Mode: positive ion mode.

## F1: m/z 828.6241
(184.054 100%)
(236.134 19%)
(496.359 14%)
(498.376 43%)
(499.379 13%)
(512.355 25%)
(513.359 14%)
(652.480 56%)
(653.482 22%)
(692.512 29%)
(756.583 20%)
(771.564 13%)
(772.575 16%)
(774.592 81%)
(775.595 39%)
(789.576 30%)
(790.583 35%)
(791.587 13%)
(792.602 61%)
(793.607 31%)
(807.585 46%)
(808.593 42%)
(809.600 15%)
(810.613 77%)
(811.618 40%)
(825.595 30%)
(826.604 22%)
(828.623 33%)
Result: Mass differences fit H2O to 810.613, 2 H2O to 792.602, 3 H2O to 774.592. RT 5.1 min.

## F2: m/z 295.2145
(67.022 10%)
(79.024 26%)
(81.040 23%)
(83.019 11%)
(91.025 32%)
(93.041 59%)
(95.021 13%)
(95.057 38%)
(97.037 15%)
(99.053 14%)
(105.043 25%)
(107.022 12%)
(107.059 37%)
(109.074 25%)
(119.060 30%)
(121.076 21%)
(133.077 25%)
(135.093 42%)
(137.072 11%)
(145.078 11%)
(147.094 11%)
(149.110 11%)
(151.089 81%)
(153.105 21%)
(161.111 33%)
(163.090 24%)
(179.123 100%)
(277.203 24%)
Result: Mass differences fit H2O to 277.203. By mass alone: 121.076 C7H9N2+, 119.060 C7H7N2+. RT 5.1 min.

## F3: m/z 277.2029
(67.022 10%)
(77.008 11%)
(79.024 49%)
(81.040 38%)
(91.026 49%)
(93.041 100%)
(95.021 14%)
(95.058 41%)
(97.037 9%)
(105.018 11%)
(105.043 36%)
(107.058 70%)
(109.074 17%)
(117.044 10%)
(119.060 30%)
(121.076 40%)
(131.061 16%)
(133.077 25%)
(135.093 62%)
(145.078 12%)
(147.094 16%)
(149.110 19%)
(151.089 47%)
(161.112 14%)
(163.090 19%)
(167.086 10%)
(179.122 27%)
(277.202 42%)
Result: By mass alone: 121.076 C7H9N2+, 119.060 C7H7N2+, 117.044 C7H5N2+. RT 5.1 min.

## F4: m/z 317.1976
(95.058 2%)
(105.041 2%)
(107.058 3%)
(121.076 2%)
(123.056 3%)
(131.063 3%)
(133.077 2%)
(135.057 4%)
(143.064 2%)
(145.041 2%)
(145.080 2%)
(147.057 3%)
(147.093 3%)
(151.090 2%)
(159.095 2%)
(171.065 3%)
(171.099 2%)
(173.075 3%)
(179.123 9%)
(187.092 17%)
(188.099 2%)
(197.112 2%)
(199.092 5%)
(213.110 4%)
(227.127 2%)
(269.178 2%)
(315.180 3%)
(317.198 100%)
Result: By mass alone: 121.076 C7H9N2+. RT 5.1 min.

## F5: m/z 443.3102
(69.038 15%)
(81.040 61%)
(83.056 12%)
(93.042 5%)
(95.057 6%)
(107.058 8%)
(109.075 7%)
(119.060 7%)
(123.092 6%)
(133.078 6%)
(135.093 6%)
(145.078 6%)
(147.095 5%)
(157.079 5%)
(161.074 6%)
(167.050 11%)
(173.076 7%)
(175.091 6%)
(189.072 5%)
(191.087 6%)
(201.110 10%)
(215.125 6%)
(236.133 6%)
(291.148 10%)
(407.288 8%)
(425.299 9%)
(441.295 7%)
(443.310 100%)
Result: Mass differences fit H2O to 425.299, 2 H2O to 407.288. By mass alone: 123.092 C7H11N2+, 119.060 C7H7N2+. RT 5.2 min.

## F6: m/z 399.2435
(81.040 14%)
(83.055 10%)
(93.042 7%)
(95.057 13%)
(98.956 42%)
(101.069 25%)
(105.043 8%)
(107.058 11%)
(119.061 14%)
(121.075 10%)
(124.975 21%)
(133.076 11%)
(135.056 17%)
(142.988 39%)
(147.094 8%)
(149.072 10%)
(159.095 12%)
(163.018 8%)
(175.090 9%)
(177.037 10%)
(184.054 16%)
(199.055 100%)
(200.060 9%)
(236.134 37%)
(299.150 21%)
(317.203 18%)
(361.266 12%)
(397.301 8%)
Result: By mass alone: 133.076 C8H9N2+, 121.075 C7H9N2+. RT 5.2 min.

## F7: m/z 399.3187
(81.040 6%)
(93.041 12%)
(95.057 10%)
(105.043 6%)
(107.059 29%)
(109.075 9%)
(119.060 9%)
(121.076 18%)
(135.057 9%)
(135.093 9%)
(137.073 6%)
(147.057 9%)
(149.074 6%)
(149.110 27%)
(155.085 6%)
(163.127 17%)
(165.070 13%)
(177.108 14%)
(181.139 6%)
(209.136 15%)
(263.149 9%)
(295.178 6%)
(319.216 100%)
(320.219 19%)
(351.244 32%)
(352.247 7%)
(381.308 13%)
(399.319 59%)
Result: Mass differences fit H2O to 381.308. By mass alone: 121.076 C7H9N2+, 119.060 C7H7N2+. RT 5.3 min.

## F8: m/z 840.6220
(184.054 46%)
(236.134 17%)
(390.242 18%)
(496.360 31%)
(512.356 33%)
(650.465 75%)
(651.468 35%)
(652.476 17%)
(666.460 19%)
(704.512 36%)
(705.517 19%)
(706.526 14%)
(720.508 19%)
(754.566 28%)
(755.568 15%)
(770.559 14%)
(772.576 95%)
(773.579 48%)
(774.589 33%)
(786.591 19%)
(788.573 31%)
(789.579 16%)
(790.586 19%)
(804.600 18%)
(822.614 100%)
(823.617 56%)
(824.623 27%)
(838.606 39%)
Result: Mass differences fit 2 H2O to 804.600, 3 H2O to 786.591. RT 5.3 min.

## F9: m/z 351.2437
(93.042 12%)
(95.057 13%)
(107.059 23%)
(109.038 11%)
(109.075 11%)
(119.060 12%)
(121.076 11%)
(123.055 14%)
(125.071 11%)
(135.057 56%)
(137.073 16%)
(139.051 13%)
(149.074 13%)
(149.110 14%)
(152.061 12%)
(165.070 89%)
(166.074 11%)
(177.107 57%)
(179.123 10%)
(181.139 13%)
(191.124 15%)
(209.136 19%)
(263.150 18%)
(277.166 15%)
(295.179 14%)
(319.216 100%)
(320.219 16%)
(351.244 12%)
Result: Best ion formula, uncertain: C23H31N2O+. This scan alone may not settle the call. RT 5.4 min.

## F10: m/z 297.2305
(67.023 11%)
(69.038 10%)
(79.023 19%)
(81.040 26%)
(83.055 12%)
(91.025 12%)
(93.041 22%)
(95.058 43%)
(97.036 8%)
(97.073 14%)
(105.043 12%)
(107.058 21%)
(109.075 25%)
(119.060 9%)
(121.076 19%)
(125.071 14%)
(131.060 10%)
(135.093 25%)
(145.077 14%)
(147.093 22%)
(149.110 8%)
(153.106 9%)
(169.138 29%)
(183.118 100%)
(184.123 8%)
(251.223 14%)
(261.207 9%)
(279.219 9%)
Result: By mass alone: 131.060 C8H7N2+, 121.076 C7H9N2+, 119.060 C7H7N2+. RT 5.4 min.

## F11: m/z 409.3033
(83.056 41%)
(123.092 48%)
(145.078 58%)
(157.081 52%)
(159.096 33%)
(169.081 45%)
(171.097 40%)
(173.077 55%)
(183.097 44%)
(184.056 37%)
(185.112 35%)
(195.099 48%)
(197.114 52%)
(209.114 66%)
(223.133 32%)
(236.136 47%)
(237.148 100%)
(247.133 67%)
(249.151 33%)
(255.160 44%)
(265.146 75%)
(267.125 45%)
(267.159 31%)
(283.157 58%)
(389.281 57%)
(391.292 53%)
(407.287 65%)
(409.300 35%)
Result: Mass differences fit H2O to 391.292. By mass alone: 123.092 C7H11N2+. RT 5.4 min.

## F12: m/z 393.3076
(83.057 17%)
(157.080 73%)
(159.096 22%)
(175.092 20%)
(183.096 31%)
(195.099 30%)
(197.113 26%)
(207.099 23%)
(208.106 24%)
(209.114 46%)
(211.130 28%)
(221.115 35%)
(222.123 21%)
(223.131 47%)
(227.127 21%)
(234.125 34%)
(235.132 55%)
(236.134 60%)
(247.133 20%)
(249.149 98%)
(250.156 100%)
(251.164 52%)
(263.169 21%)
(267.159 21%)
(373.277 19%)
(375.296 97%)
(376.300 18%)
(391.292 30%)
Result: Mass differences fit H2O to 375.296. RT 5.5 min.

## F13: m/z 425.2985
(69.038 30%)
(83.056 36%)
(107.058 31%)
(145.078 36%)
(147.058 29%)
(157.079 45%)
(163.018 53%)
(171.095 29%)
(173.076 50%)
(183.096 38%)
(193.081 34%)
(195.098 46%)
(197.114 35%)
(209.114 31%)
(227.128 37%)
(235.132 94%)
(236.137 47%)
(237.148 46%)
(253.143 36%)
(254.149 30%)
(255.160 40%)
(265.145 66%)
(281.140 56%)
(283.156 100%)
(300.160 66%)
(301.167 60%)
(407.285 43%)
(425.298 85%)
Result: Mass differences fit H2O to 407.285. RT 5.5 min.

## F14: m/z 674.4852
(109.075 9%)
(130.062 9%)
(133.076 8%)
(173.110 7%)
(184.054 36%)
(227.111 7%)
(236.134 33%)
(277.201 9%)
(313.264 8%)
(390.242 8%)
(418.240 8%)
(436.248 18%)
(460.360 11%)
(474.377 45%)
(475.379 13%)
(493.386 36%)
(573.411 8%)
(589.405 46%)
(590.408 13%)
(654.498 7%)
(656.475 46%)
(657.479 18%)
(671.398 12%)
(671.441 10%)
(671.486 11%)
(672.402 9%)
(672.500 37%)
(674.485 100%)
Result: Mass differences fit H2O to 656.475. By mass alone: 133.076 C8H9N2+. RT 5.6 min.

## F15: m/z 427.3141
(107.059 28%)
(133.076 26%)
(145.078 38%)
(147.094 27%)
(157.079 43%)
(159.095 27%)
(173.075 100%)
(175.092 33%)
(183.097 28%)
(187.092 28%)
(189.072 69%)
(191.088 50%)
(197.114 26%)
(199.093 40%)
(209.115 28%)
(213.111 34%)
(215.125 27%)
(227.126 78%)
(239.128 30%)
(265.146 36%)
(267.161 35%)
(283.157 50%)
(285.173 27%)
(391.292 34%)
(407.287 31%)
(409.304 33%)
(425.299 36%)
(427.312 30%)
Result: Mass differences fit H2O to 409.304, 2 H2O to 391.292. By mass alone: 133.076 C8H9N2+. RT 5.6 min.

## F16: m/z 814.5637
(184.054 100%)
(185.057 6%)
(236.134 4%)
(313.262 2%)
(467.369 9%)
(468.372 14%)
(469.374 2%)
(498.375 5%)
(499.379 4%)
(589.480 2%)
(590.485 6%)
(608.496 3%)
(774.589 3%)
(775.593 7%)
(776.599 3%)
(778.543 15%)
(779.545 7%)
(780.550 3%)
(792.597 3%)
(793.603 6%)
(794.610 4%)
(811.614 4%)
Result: Best ion formula, uncertain: C44H81NO10P+. Another ion of the same compound would help confirm this. RT 5.6 min.

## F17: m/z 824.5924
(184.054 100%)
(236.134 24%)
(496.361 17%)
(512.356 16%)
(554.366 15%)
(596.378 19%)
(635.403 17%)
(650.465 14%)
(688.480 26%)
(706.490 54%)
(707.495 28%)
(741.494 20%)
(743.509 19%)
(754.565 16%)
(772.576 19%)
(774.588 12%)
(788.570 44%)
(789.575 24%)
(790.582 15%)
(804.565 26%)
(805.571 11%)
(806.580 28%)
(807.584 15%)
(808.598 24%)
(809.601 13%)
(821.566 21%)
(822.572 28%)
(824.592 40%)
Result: Mass differences fit H2O to 806.580, 2 H2O to 788.570. RT 5.6 min.

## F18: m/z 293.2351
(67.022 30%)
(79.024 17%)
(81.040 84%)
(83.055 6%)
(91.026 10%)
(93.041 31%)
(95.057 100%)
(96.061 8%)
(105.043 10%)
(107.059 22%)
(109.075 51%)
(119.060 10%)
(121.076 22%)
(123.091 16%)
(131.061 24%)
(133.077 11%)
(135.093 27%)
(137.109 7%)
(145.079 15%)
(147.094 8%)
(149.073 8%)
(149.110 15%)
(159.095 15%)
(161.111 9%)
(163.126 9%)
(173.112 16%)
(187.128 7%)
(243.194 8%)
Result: By mass alone: 121.076 C7H9N2+, 119.060 C7H7N2+. RT 5.6 min.

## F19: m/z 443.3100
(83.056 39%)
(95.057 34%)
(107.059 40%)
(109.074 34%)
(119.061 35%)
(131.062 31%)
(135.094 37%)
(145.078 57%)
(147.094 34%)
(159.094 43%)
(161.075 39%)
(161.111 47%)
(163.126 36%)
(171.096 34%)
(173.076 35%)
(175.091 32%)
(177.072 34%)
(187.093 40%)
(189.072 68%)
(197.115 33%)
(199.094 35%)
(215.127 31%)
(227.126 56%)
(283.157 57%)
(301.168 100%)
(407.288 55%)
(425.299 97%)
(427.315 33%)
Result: Mass differences fit H2O to 425.299, 2 H2O to 407.288. RT 5.7 min.

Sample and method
Organism or sample type: Suillellus amygdalinus
Instrument: impact HD
Study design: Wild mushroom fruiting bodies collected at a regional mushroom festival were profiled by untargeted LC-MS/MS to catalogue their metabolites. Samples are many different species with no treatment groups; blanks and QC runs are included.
Material: mushroom fruiting body tissue
Setting: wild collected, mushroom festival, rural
Extract: methanol
Project: Mount Pisgah Mushrooms 2019 Samples
Keywords: Mushrooms, Mount Pisgah
